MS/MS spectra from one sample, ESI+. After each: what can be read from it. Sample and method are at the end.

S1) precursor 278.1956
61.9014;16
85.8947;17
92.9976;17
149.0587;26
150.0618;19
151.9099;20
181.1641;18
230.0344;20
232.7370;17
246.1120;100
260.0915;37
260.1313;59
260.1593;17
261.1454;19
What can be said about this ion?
Tentative composition C13H28NO5+. The call may need more than this one scan. Elutes at 281 s.

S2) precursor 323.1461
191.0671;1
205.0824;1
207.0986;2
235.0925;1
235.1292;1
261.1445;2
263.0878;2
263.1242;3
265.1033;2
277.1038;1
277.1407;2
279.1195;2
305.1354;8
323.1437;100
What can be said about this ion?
Tentative composition C15H24NaO6+. Elutes at 271 s.
Peaks:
- 191.0671 C9H12NaO3+
- 205.0824 C10H14NaO3+
- 207.0986 C10H16NaO3+
- 235.0925 C11H16NaO4+ loss of C4H8O2
- 235.1292 C12H20NaO3+ loss of C3H4O3
- 261.1445 C14H22NaO3+ loss of CH2O3
- 263.0878 C12H16NaO5+ loss of C3H8O
- 263.1242 C13H20NaO4+ loss of C2H4O2
- 265.1033 C12H18NaO5+ loss of C3H6O
- 277.1038 C13H18NaO5+ loss of C2H6O
- 277.1407 C14H22NaO4+ loss of CH2O2
- 279.1195 C13H20NaO5+ loss of C2H4O
- 305.1354 C15H22NaO5+ loss of H2O
- 323.1437 C15H24NaO6+ precursor

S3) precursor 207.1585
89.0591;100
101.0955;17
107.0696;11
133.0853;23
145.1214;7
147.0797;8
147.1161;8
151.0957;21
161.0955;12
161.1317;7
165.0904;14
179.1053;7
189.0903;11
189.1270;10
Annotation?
Tentatively Triethylene glycol monobutyl ether, CCCCOCCOCCOCCO (C10H22O4, [M+H]+). Class: Organooxygen compounds. Elutes at 288 s.
Peaks:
- 89.0591 C4H9O2+
- 101.0955 C6H13O+
- 107.0696 C4H11O3+
- 133.0853 C6H13O3+ loss of C4H10O
- 145.1214 C8H17O2+ loss of C2H6O2
- 151.0957 C6H15O4+ loss of C4H8
Possible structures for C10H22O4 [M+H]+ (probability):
- Triethylene glycol monobutyl ether, CCCCOCCOCCOCCO, p=0.64
- not listed, p=0.36

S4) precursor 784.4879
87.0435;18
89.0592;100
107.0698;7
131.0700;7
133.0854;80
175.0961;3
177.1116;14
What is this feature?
Likely HO-PEG17-OH, OCCOCCOCCOCCOCCOCCOCCOCCOCCOCCOCCOCCOCCOCCOCCOCCOCCO (C34H70O18, [M+NH4]+). Elutes at 278 s.
Peaks:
- 87.0435 C4H7O2+
- 89.0592 C4H9O2+ (piece *CCOCCO)
- 107.0698 C4H11O3+ (piece *OCCOCCO)
- 131.0700 C6H11O3+
- 133.0854 C6H13O3+ (piece *CCOCCOCCO)
- 177.1116 C8H17O4+ (piece *CCOCCOCCOCCO)
Possible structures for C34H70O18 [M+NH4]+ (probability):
- HO-PEG17-OH, OCCOCCOCCOCCOCCOCCOCCOCCOCCOCCOCCOCCOCCOCCOCCOCCOCCO, p=0.87
- not listed, p=0.13

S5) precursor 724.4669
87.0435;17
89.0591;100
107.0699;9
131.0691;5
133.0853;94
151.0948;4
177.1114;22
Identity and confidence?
Tentative composition C32H70NO16+. Elutes at 265 s.
Peaks:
- 87.0435 C4H7O2+
- 89.0591 C4H9O2+
- 107.0699 C4H11O3+
- 131.0691 C6H11O3+
- 133.0853 C6H13O3+
- 177.1114 C8H17O4+
Possible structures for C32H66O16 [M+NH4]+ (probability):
- OCCOCCOCCOCCOCCOCCOCCOCCCCOCCOCCOCCOCCOCCOCCOCCO (in silico), p=0.11
- CCOCCOCCOCCOCCOCCOCCOCCOCCOCCOCCOCCOCCOCCOCCOCCO, p=0.04
- not listed, p=0.85

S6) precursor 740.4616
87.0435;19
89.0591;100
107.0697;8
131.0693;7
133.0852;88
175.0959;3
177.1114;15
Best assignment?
Likely HO-PEG16-OH, OCCOCCOCCOCCOCCOCCOCCOCCOCCOCCOCCOCCOCCOCCOCCOCCO (C32H66O17, [M+NH4]+). Elutes at 272 s.
Peaks:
- 87.0435 C4H7O2+
- 89.0591 C4H9O2+ (piece *CCOCCO)
- 107.0697 C4H11O3+ (piece *OCCOCCO)
- 131.0693 C6H11O3+
- 133.0852 C6H13O3+ (piece *CCOCCOCCO)
- 177.1114 C8H17O4+ (piece *CCOCCOCCOCCO)
Possible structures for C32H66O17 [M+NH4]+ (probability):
- HO-PEG16-OH, OCCOCCOCCOCCOCCOCCOCCOCCOCCOCCOCCOCCOCCOCCOCCOCCO, p=0.84
- not listed, p=0.16

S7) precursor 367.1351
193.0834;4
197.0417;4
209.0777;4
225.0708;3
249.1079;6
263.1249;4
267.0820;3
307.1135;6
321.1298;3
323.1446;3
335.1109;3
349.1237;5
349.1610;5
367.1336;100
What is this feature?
C16H24NaO8+; most likely C16H24O8 as [M+Na]+. No structure assigned. Elutes at 269 s.
Peaks:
- 193.0834 C9H14NaO3+
- 197.0417 C7H10NaO5+
- 209.0777 C9H14NaO4+
- 249.1079 C12H18NaO4+
- 263.1249 C13H20NaO4+
- 267.0820 C11H16NaO6+
- 307.1135 C14H20NaO6+ loss of C2H4O2
- 321.1298 C15H22NaO6+ loss of CH2O2
- 323.1446 C15H24NaO6+ loss of CO2
- 349.1237 C16H22NaO7+ loss of H2O
- 367.1336 C16H24NaO8+ precursor

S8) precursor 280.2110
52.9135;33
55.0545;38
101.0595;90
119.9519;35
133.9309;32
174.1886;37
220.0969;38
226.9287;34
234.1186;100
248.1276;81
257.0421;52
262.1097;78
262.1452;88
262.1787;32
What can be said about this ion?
Tentative composition C13H30NO5+. The call may need more than this one scan. Elutes at 275 s.

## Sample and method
Source given for the study: environmental samples
Mass spectrometer: LTQ Orbitrap Elite
Method: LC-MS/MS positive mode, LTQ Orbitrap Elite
Setting: coastal air
Latitude and longitude as deposited: 32.87 N, 117.25 W
Material: aerosol
Data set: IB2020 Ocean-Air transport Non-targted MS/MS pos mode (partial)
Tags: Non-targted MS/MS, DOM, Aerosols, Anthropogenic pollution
